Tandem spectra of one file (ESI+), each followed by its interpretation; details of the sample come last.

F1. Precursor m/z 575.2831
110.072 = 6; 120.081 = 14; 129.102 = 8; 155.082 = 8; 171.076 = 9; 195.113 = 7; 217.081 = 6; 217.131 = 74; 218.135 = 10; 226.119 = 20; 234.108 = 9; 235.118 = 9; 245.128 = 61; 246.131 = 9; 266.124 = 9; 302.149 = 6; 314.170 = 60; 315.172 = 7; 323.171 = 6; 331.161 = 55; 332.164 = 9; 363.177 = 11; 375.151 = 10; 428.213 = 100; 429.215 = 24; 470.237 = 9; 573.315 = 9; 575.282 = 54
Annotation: Likely NC(=O)CCC(NC(=O)C1CCCN1C(=O)C1CCCN1C(=O)C(N)Cc1ccccc1)C(=O)NC(CO)C(=O)O or a close isomer (C27H38N6O8, [M+H]+). Confidence 0.73. Eluted at 3.8 min.
Peak assignments: 110.072: C5H8N3+; 120.081: C8H10N+; 129.102: C6H13N2O+; 155.082: C7H11N2O2+; 171.076: C7H11N2O3+; 195.113: C10H15N2O2+; 217.081: C8H13N2O5+; 226.119: C10H16N3O3+; 234.108: C8H16N3O5+; 331.161: C13H23N4O6+; 375.151: C14H23N4O8+; 428.213: C18H30N5O7+ loss of C9H9NO; 575.282: C27H39N6O8+ precursor
Chance of each structure for C27H38N6O8 [M+H]+: NC(=O)CCC(NC(=O)C1CCCN1C(=O)C1CCCN1C(=O)C(N)Cc1ccccc1)C(=O)NC(CO)C(=O)O, p=0.73; none of these, p=0.27

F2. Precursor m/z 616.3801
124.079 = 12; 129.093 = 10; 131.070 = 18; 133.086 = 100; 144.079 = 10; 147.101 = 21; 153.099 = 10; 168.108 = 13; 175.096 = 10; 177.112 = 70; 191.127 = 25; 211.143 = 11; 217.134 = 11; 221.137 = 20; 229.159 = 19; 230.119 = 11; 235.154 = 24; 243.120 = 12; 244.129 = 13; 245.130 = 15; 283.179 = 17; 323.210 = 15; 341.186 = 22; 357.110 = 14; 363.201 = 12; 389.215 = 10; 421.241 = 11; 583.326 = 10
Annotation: Formula candidates: C30H54N3O10+, score 0.33. Eluted at 6.5 min.

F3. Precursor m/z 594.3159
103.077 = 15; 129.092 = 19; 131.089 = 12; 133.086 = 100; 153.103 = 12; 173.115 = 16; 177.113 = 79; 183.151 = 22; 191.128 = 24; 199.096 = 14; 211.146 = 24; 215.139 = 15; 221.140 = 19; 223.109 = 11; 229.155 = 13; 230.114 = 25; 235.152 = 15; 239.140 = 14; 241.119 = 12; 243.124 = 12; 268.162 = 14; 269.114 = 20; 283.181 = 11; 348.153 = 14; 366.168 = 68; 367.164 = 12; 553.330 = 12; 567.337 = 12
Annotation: Best ion formula, uncertain: C28H44N5O9+. This scan alone may not settle the call. Confidence 0.68. Eluted at 6.6 min.
Peak assignments: 129.092: C7H13O2+; 133.086: C6H13O3+; 153.103: C8H13N2O+; 191.128: C9H19O4+; 199.096: C10H15O4+; 215.139: C10H19N2O3+; 221.140: C11H17N4O+; 229.155: C11H21N2O3+; 230.114: C9H16N3O4+; 239.140: C12H19N2O3+; 241.119: C11H17N2O4+; 268.162: C8H22N5O5+; 269.114: C12H17N2O5+; 283.181: C18H23N2O+; 348.153: C12H22N5O7+

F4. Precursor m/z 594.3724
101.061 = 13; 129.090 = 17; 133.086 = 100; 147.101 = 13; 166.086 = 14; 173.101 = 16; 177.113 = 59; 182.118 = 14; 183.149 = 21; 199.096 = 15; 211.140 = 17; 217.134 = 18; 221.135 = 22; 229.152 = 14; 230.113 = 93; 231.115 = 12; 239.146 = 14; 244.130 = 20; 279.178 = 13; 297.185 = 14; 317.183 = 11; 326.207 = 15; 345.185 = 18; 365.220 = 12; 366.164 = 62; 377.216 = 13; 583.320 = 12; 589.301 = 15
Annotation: Fragments with one fitting formula: 101.061 C5H9O2+. Eluted at 6.5 min.

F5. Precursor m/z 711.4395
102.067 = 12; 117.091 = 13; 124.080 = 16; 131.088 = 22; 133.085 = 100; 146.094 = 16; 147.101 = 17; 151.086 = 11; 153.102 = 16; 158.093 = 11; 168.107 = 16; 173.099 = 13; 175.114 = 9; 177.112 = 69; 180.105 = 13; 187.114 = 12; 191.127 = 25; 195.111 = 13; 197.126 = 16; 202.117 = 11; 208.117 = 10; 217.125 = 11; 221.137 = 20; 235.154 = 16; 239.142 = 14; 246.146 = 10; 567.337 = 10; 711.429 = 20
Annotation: Unknown. Eluted at 6.9 min.

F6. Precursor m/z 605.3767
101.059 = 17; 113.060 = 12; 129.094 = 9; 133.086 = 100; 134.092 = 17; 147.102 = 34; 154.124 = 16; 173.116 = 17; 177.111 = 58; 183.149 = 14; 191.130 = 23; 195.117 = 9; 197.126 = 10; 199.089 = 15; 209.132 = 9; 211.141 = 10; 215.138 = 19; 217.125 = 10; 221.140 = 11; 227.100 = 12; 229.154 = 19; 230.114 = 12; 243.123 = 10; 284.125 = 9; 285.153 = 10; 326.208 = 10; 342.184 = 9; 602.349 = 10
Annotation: Fragments with one fitting formula: 154.124 C9H16NO+, 113.060 C6H9O2+. Eluted at 6.5 min.

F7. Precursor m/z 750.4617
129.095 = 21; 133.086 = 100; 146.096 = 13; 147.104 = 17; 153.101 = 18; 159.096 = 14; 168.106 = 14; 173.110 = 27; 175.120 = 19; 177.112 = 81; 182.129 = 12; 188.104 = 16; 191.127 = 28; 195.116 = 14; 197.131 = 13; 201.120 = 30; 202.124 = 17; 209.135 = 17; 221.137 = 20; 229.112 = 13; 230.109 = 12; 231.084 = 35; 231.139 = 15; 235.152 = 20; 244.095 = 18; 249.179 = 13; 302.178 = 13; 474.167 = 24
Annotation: Fragments with one fitting formula: 146.096 C10H12N+. Eluted at 7.1 min.

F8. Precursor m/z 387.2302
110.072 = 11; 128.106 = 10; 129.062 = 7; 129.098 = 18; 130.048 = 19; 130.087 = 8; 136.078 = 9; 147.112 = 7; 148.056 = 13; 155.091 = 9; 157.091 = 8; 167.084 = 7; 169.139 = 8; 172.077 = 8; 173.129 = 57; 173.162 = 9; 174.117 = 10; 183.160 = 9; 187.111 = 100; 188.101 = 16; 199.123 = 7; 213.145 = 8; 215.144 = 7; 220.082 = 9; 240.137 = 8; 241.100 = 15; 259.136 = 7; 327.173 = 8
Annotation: Fragments with one fitting formula: 130.087 C6H12NO2+. Eluted at 2.1 min.

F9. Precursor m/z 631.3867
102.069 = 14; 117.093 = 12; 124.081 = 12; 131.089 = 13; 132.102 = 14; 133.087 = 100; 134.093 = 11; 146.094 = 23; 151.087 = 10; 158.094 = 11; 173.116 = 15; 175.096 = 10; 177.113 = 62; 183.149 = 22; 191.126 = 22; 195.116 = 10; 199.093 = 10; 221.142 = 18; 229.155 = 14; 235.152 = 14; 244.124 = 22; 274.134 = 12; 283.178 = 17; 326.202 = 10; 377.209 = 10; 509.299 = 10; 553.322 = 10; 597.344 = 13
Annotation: Fragments with one fitting formula: 133.087 C6H13O3+, 132.102 C6H14NO2+. Eluted at 6.5 min.

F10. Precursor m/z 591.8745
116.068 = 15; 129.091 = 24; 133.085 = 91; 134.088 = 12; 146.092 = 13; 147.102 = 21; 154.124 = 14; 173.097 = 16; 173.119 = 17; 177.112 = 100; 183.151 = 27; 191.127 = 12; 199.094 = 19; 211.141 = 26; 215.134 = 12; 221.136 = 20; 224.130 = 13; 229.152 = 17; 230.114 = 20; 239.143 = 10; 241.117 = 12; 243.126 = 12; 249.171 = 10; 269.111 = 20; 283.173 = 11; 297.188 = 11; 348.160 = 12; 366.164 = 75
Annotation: Fragments with one fitting formula: 147.102 C7H15O3+, 146.092 C5H12N3O2+. Eluted at 6.6 min.

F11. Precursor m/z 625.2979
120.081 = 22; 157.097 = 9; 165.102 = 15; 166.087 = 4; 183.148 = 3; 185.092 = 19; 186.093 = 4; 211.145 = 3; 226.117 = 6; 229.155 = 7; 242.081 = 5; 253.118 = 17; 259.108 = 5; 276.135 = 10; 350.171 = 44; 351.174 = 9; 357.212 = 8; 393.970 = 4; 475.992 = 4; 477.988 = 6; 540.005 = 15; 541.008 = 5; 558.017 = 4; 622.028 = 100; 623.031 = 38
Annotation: Ion C31H41N6O8+, likely [M+H]+ of C31H40N6O8; structure open. Much of the strong signal is not assigned to this ion. Eluted at 4.5 min.

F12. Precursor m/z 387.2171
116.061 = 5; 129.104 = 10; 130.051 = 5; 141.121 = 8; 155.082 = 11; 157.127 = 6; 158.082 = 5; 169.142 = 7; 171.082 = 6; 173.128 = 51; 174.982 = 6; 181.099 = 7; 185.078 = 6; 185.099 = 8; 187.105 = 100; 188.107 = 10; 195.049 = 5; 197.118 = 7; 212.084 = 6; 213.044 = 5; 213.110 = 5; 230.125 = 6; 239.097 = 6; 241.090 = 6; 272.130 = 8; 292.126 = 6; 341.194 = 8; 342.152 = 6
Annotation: Fragments with one fitting formula: 158.082 C7H12NO3+, 155.082 C7H11N2O2+. Eluted at 2.1 min.

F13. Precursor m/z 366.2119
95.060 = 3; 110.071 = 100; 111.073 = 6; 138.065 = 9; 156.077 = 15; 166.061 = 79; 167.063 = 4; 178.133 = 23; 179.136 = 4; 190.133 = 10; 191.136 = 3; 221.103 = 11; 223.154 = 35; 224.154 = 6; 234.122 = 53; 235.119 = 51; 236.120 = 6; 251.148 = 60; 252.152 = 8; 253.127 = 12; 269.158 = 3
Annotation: Fragments with one fitting formula: 166.061 C7H8N3O2+, 110.071 C5H8N3+. Eluted at 1.7 min.

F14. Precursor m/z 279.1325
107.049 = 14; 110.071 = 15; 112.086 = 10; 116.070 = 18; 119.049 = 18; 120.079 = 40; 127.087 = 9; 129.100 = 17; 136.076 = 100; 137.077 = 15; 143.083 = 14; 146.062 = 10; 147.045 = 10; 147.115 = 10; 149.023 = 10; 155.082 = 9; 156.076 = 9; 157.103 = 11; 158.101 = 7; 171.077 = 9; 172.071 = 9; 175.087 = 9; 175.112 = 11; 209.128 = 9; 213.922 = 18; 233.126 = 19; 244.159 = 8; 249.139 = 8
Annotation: Ion C14H19N2O4+, likely [M+H]+ of C14H18N2O4; structure open. This scan alone may not settle the call. Confidence 0.90. Eluted at 3.3 min.
Peak assignments: 107.049: C7H7O+ loss of C7H12N2O3; 116.070: C5H10NO2+ loss of C9H9NO2; 119.049: C8H7O+ loss of C6H12N2O3; 127.087: C6H11N2O+ loss of C8H8O3; 136.076: C8H10NO+ loss of C6H9NO3; 147.045: C9H7O2+ loss of C5H12N2O2; 149.023: C8H5O3+ loss of C6H14N2O; 155.082: C7H11N2O2+ loss of C7H8O2; 171.077: C7H11N2O3+ loss of C7H8O; 175.087: C10H11N2O+ loss of C4H8O3; 175.112: C12H15O+ loss of C2H4N2O3; 209.128: C11H17N2O2+ loss of C3H2O2

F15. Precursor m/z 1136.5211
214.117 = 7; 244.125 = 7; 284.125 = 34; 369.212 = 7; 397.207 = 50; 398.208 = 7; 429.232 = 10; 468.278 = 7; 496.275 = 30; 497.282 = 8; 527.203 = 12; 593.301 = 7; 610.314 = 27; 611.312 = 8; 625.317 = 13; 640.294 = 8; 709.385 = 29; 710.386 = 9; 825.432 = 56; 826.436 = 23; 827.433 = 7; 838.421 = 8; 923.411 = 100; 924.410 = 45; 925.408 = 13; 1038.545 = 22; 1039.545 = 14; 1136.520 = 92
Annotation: Losses from the precursor: H3PO4 to 1038.545. Eluted at 6.8 min.

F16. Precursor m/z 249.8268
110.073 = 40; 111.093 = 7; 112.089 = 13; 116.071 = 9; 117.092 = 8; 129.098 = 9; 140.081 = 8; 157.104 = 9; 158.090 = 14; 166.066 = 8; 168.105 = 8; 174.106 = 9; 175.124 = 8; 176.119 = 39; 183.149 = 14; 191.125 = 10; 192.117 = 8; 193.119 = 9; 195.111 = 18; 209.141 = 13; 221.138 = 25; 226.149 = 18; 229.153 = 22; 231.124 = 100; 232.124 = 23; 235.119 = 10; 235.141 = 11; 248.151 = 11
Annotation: Unassigned. Eluted at 1.6 min.

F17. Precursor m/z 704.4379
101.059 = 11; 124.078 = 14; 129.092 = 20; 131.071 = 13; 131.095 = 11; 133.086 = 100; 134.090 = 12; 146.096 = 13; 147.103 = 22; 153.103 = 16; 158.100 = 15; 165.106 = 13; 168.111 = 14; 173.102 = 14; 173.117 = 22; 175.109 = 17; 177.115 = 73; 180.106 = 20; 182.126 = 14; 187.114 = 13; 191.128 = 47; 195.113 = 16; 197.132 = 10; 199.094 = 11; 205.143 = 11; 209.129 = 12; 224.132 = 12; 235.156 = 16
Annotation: Fragments with one fitting formula: 153.103 C8H13N2O+, 146.096 C10H12N+, 133.086 C6H13O3+, 131.071 C6H11O3+, 129.092 C7H13O2+. Eluted at 7.1 min.

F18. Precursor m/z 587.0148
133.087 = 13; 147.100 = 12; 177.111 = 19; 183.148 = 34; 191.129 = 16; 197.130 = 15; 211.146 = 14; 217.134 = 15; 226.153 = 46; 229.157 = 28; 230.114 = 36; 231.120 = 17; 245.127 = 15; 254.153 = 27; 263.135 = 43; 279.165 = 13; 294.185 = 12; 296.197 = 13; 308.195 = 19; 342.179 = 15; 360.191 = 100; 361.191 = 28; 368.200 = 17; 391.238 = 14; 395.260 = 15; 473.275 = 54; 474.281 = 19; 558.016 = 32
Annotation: Fragments with one fitting formula: 133.087 C6H13O3+. Eluted at 6.3 min.

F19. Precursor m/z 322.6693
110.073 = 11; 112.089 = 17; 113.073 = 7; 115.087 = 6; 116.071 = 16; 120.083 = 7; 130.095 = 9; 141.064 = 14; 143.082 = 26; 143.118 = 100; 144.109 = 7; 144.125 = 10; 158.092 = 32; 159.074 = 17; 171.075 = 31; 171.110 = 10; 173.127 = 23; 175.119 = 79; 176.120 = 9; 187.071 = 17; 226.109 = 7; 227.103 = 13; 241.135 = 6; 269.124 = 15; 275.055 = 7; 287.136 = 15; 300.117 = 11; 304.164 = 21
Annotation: Fragments with one fitting formula: 116.071 C5H10NO2+, 115.087 C5H11N2O+. Eluted at 2.2 min.

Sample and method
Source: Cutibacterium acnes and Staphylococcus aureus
Mass spectrometer: maXis
Strain: KPA171202 and JE2
Medium: BHI with XAD16
Extract: methanol-water (4:1)
Material: culture XAD16 extract
Method: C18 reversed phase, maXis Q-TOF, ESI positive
Setting: anaerobic
Treatment: coculture
Title: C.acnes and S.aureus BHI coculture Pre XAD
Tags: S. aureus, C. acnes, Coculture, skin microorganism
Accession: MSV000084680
